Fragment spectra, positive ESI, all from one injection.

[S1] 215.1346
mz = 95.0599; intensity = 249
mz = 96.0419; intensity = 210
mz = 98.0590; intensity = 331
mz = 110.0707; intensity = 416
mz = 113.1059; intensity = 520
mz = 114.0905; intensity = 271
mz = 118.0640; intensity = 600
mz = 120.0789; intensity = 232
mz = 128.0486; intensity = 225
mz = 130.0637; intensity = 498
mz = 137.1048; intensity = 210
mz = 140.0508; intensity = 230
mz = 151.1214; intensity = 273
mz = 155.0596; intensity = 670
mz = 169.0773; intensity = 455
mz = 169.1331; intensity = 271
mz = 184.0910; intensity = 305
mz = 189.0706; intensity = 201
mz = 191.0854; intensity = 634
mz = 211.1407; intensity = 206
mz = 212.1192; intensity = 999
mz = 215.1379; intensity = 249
Losses from the precursor: CH5N to 184.0910. No confident formula. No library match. It comes off at 113 s.

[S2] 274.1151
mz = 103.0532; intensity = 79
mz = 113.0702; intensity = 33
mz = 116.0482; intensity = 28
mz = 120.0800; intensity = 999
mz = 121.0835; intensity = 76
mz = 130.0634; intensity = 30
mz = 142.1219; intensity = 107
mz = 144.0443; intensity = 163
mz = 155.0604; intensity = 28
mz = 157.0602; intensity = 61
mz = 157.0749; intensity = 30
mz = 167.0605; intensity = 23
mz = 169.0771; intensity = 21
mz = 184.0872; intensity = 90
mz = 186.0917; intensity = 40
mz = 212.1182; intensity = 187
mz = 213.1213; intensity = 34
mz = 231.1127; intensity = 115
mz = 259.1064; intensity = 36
Candidate ion formulas, none certain: C14H16N3O3+ (score 0.19, explains 94%). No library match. It comes off at 121 s.

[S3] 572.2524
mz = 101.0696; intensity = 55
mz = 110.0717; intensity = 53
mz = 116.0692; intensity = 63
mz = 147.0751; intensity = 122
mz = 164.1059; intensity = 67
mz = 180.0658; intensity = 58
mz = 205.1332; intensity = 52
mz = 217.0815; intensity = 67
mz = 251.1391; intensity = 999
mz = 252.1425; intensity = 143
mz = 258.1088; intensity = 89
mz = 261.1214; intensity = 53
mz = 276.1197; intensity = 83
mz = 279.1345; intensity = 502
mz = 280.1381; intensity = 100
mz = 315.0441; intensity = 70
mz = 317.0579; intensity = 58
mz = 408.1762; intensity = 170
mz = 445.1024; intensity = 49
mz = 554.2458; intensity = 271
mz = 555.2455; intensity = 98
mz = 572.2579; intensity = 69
Losses from the precursor: H2O to 554.2458. Fragments with one fitting formula: 116.0692 C5H10NO2+, 101.0696 C4H9N2O+. Candidate ion formulas, none certain: C24H38N5O11+ (score 0.24, explains 100%); C36H34N3O4+ (score 0.10, explains 100%). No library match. It comes off at 132 s.

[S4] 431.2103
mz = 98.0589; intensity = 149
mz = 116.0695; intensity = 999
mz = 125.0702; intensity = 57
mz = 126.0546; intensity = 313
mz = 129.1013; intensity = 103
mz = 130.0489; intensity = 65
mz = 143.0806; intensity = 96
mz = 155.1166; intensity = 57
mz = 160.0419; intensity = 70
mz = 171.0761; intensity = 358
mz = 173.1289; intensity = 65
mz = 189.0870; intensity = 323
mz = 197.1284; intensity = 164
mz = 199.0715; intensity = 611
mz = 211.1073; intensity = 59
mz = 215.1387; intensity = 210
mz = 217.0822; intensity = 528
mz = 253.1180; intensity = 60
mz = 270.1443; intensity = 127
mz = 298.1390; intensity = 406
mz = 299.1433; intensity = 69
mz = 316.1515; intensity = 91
C18H31N4O8+; most likely C18H30N4O8 as [M+H]+. No structure assigned. It comes off at 135 s.
Peak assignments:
98.0589: C5H8NO+
116.0695: C5H10NO2+
125.0702: C6H9N2O+
126.0546: C6H8NO2+
129.1013: C6H13N2O+
130.0489: C5H8NO3+
143.0806: C6H11N2O2+
155.1166: C8H15N2O+
171.0761: C7H11N2O3+
173.1289: C8H17N2O2+
189.0870: C7H13N2O4+
197.1284: C10H17N2O2+
199.0715: C8H11N2O4+
211.1073: C10H15N2O3+
215.1387: C10H19N2O3+
298.1390: C13H20N3O5+ (loss of C5H11NO3)

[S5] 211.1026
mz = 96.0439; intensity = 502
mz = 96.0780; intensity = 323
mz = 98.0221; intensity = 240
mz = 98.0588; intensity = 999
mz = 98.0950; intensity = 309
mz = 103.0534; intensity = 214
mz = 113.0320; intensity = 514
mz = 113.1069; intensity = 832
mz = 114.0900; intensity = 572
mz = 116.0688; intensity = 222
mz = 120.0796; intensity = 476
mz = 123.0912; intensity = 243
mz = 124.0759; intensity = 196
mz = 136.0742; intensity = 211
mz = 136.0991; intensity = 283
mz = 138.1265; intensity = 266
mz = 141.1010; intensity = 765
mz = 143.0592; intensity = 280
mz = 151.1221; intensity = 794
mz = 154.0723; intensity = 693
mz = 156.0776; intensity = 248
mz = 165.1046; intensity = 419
Fragments with one fitting formula: 116.0688 C5H10NO2+, 113.1069 C6H13N2+, 98.0950 C6H12N+. No confident formula. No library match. It comes off at 136 s.

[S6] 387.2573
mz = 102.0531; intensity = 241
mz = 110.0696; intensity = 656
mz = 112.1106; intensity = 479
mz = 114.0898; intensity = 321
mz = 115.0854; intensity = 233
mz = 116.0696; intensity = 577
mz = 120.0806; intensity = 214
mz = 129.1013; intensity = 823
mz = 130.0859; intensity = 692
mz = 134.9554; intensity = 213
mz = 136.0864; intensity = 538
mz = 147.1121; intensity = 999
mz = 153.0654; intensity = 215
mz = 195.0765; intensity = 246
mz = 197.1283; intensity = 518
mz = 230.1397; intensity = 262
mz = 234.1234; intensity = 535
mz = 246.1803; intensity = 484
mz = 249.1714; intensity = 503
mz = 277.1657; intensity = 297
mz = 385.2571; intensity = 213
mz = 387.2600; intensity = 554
Fragments with one fitting formula: 116.0696 C5H10NO2+, 115.0854 C5H11N2O+, 112.1106 C7H14N+, 102.0531 C4H8NO2+. No confident formula. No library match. It comes off at 141 s.

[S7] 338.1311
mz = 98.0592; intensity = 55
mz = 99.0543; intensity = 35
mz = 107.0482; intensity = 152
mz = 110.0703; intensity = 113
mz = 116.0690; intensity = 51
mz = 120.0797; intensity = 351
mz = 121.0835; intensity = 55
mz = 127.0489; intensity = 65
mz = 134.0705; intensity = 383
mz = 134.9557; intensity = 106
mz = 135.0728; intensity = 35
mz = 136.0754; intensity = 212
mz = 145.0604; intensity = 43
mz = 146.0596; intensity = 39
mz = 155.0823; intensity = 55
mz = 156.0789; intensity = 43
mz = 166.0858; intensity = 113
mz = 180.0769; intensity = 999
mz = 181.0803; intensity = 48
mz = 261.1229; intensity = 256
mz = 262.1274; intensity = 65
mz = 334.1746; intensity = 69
Fragments with one fitting formula: 116.0690 C5H10NO2+. Candidate ion formulas, none certain: C15H20N3O6+ (score 0.21, explains 92%). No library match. It comes off at 142 s.

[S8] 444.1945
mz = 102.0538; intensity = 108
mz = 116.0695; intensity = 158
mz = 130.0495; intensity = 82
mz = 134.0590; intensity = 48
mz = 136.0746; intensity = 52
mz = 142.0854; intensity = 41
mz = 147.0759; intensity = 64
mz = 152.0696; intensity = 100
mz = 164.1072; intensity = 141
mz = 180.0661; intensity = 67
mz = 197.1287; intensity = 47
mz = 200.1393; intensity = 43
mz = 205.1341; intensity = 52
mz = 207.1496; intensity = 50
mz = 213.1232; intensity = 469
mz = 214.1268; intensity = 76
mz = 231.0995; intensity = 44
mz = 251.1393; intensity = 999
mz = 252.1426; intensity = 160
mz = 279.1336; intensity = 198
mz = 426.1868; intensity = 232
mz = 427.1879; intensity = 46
Losses from the precursor: H2O to 426.1868. Fragments with one fitting formula: 116.0695 C5H10NO2+, 102.0538 C4H8NO2+. Candidate ion formulas, none certain: C19H30N3O9+ (score 0.46, explains 96%). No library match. It comes off at 146 s.

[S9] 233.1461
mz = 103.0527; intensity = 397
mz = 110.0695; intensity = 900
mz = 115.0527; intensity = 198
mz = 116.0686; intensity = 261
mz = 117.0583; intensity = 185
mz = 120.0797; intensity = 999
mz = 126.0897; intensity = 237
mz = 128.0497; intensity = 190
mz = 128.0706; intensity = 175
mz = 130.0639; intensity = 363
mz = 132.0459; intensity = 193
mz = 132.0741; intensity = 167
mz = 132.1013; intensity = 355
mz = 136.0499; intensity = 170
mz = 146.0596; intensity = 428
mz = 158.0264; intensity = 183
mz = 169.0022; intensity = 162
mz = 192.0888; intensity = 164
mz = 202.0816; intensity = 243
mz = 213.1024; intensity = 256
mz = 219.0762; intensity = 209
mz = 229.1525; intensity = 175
Fragments with one fitting formula: 116.0686 C5H10NO2+. No confident formula. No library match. It comes off at 149 s.

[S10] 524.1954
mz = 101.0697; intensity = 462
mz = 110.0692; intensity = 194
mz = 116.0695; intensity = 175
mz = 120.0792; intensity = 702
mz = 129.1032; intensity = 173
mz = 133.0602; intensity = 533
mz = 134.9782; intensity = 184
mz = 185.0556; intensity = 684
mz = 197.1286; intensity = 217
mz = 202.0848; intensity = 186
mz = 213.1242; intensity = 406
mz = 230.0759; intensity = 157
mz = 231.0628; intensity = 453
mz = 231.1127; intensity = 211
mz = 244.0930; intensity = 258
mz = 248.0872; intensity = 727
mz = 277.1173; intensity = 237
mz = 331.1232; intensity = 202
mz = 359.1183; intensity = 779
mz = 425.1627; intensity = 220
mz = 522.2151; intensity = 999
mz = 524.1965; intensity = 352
C22H30N5O10+; most likely C22H29N5O10 as [M+H]+. No structure assigned. It comes off at 150 s.
Peak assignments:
101.0697: C4H9N2O+
110.0692: C5H8N3+
116.0695: C5H10NO2+
129.1032: C6H13N2O+
133.0602: C4H9N2O3+
185.0556: C7H9N2O4+
197.1286: C10H17N2O2+
202.0848: C12H12NO2+
230.0759: C8H12N3O5+
248.0872: C8H14N3O6+
277.1173: C14H17N2O4+
425.1627: C18H25N4O8+ (loss of C4H5NO2)
524.1965: C22H30N5O10+ precursor
Ranked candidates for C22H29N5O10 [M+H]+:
NC(=O)CCC(NC(=O)C(CC(=O)O)NC(=O)C(N)CC(=O)O)C(=O)NC(Cc1ccccc1)C(=O)O (in silico): 0.16
something else: 0.84

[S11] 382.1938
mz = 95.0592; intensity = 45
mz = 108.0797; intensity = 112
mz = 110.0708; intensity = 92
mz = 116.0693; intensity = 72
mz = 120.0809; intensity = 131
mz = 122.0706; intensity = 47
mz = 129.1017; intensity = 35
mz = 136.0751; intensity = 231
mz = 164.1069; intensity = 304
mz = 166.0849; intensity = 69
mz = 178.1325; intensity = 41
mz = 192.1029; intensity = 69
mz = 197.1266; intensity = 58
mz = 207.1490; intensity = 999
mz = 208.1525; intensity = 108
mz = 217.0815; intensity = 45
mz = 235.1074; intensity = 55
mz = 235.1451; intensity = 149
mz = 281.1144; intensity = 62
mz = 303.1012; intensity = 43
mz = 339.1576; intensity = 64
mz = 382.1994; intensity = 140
Fragments with one fitting formula: 116.0693 C5H10NO2+. Candidate ion formulas, none certain: C18H28N3O6+ (score 0.13, explains 93%). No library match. It comes off at 153 s.

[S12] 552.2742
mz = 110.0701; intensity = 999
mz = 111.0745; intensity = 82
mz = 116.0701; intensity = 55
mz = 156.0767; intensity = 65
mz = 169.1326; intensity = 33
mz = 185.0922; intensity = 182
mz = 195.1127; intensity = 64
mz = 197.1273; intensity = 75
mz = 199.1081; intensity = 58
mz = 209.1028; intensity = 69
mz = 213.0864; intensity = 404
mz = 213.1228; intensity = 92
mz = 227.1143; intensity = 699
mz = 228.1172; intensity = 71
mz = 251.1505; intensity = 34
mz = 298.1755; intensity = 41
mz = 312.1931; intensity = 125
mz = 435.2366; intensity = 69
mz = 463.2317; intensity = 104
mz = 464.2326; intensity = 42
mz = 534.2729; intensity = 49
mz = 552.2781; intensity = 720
C24H38N7O8+; most likely C24H37N7O8 as [M+H]+. No structure assigned. It comes off at 195 s.
Peak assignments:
110.0701: C5H8N3+
116.0701: C5H10NO2+
156.0767: C6H10N3O2+
185.0922: C8H13N2O3+
195.1127: C10H15N2O2+
197.1273: C10H17N2O2+
199.1081: C9H15N2O3+
213.1228: C10H17N2O3+
463.2317: C21H31N6O6+ (loss of C3H7NO2)
552.2781: C24H38N7O8+ precursor

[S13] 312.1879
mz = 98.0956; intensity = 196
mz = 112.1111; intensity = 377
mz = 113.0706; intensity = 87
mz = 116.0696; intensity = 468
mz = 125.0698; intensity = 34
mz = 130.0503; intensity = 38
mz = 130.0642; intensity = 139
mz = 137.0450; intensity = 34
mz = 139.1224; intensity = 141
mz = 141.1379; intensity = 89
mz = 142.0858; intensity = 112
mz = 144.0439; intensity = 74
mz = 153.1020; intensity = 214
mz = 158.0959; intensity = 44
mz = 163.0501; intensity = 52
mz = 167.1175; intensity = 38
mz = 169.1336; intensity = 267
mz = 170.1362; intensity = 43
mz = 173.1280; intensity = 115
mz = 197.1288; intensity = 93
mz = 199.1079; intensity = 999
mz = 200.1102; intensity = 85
Fragments with one fitting formula: 141.1379 C8H17N2+, 116.0696 C5H10NO2+, 112.1111 C7H14N+, 98.0956 C6H12N+. No confident formula. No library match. It comes off at 200 s.

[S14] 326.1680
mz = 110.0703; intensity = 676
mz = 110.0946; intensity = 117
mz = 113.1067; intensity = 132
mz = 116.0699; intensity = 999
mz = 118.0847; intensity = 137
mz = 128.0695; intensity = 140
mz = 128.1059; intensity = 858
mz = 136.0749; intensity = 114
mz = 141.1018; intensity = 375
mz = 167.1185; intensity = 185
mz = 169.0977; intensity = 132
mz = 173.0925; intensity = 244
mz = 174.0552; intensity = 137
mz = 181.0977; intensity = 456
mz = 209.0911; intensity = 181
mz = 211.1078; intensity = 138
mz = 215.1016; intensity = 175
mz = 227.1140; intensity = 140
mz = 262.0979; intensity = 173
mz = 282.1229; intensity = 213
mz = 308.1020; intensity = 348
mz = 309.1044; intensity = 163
Fragments with one fitting formula: 118.0847 C5H12NO2+, 116.0699 C5H10NO2+, 113.1067 C6H13N2+. Candidate ion formulas, none certain: C15H24N3O5+ (score 0.12, explains 82%). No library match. It comes off at 201 s.

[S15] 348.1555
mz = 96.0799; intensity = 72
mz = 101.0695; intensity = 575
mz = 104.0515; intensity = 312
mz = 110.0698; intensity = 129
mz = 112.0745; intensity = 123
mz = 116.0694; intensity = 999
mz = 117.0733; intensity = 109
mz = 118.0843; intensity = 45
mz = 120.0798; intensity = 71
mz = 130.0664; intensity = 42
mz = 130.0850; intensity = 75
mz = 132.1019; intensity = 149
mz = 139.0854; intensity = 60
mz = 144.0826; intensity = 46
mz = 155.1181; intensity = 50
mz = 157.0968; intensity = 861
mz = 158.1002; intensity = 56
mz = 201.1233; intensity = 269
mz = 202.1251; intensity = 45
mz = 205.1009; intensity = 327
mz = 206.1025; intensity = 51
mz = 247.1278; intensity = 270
C14H26N3O5S+; most likely C14H25N3O5S as [M+H]+. No structure assigned. It comes off at 204 s.
Peak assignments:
96.0799: C6H10N+
101.0695: C4H9N2O+
104.0515: C4H10NS+
110.0698: C5H8N3+
112.0745: C6H10NO+
116.0694: C5H10NO2+
118.0843: C5H12NO2+
130.0664: C6H12NS+
130.0850: C6H12NO2+
132.1019: C6H14NO2+
139.0854: C7H11N2O+
144.0826: C7H14NS+
155.1181: C8H15N2O+ (loss of C6H11NO4S)
157.0968: C7H13N2O2+ (loss of C7H13NO3S)
201.1233: C9H17N2O3+ (loss of C5H9NO2S)
247.1278: C10H19N2O5+ (loss of C4H7NS)
Ranked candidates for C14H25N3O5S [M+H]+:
Thr-Met-Pro, CSCCC(NC(=O)C(N)C(C)O)C(=O)N1CCCC1C(=O)O: 0.24
something else: 0.76

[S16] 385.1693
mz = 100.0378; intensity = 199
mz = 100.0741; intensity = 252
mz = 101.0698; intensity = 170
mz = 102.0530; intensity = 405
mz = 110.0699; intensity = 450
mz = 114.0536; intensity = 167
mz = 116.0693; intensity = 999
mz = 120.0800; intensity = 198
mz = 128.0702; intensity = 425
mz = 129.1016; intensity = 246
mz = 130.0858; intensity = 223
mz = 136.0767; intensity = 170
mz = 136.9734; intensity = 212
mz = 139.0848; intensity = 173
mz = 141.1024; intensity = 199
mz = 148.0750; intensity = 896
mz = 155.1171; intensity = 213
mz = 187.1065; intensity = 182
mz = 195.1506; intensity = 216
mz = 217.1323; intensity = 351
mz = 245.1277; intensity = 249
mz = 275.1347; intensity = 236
Fragments with one fitting formula: 116.0693 C5H10NO2+, 102.0530 C4H8NO2+, 101.0698 C4H9N2O+. No confident formula. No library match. It comes off at 210 s.

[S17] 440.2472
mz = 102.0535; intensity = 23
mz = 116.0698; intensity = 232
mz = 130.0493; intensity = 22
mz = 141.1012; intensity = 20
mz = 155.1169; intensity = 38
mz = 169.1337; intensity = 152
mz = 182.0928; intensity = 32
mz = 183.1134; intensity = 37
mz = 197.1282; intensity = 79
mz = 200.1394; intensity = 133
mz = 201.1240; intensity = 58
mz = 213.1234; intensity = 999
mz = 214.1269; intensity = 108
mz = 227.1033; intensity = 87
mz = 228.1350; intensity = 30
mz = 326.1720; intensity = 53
C20H34N5O6+; most likely C20H33N5O6 as [M+H]+. No structure assigned. Likely class: Polypeptides. It comes off at 211 s.
Peak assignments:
116.0698: C5H10NO2+
169.1337: C9H17N2O+
197.1282: C10H17N2O2+
200.1394: C9H18N3O2+
213.1234: C10H17N2O3+
Ranked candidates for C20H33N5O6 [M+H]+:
CCC(C)C(NC(=O)C(N)CC(N)=O)C(=O)N1CCCC1C(=O)N1CCCC1C(=O)O (in silico): 0.13
something else: 0.87

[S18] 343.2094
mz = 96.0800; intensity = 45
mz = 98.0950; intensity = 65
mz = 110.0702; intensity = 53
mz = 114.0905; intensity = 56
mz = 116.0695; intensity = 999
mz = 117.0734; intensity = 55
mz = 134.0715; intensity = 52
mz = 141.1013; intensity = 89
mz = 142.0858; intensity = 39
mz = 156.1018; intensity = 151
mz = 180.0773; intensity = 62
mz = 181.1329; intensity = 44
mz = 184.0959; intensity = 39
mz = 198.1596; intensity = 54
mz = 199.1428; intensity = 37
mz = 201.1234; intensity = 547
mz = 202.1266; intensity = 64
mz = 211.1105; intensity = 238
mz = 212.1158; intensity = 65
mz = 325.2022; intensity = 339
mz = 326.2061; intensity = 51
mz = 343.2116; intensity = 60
Fragments with one fitting formula: 116.0695 C5H10NO2+, 98.0950 C6H12N+. Candidate ion formulas, none certain: C19H27N4O2+ (score 0.25, explains 93%). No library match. It comes off at 219 s.

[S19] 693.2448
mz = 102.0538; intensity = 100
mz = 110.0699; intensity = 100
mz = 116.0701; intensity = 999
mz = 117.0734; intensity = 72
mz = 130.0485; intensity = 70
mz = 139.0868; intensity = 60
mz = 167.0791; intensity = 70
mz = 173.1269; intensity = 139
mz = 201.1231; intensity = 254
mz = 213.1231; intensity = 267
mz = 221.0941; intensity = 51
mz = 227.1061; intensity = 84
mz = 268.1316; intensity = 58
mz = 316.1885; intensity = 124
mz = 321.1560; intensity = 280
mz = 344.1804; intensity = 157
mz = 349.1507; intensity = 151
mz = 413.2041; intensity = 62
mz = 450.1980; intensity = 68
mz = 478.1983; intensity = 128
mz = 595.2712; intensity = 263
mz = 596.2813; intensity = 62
Losses from the precursor: H3PO4 to 595.2712. Fragments with one fitting formula: 116.0701 C5H10NO2+, 102.0538 C4H8NO2+. No confident formula. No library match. It comes off at 222 s.

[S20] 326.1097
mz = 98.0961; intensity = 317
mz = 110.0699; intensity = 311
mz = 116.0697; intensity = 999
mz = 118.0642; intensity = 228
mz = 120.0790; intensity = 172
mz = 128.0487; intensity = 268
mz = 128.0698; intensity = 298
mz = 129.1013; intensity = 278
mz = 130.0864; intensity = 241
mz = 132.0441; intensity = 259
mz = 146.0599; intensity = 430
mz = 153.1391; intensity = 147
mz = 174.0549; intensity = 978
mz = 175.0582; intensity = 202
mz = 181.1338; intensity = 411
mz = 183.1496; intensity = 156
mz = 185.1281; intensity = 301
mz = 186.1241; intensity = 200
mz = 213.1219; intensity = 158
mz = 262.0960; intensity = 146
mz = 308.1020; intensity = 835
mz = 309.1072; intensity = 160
Reads as metal adduct ion. It comes off at 222 s.

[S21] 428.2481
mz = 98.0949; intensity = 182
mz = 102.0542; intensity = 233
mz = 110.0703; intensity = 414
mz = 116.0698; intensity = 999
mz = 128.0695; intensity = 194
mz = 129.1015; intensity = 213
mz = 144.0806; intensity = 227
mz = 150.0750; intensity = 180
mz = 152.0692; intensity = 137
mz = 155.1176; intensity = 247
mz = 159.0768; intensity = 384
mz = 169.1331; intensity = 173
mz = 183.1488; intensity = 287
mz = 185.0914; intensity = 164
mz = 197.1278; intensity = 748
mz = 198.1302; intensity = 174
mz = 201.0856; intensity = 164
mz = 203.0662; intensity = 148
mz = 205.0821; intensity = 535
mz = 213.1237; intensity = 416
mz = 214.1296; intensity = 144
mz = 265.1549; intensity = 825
Ion formula probably C19H34N5O6+. It comes off at 227 s.
Peak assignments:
98.0949: C6H12N+
102.0542: C4H8NO2+
110.0703: C5H8N3+
116.0698: C5H10NO2+
128.0695: C6H10NO2+
129.1015: C6H13N2O+
144.0806: C10H10N+
152.0692: C8H10NO2+
155.1176: C8H15N2O+
159.0768: C6H11N2O3+
169.1331: C9H17N2O+
183.1488: C10H19N2O+
185.0914: C8H13N2O3+
197.1278: C10H17N2O2+
201.0856: C8H13N2O4+
203.0662: C7H11N2O5+
205.0821: C7H13N2O5+
265.1549: C14H21N2O3+ (loss of C5H13N3O3)

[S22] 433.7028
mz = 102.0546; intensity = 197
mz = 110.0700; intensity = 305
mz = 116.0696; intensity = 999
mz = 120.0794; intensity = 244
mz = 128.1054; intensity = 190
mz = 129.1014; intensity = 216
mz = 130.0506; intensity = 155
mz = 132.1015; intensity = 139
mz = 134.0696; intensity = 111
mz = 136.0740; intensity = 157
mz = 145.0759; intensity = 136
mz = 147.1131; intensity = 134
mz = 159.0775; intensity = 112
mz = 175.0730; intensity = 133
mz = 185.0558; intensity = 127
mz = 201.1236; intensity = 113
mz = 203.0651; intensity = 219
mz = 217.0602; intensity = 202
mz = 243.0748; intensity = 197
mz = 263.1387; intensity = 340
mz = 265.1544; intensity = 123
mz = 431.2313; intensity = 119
Fragments with one fitting formula: 116.0696 C5H10NO2+, 102.0546 C4H8NO2+. No confident formula. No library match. It comes off at 233 s.

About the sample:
Species: Photorhabdus or Xenorhabdus
Acquired on: impact
Preparation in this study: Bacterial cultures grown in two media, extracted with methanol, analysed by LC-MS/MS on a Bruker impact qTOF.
Sample: material: bacterial culture extract; method: Bruker impact qTOF LC-MS/MS; extract: methanol
Data set: PhotoXeno Thai screen
Keywords: Thailand, Bacteria, Xenorhabdus, Photorhabdus
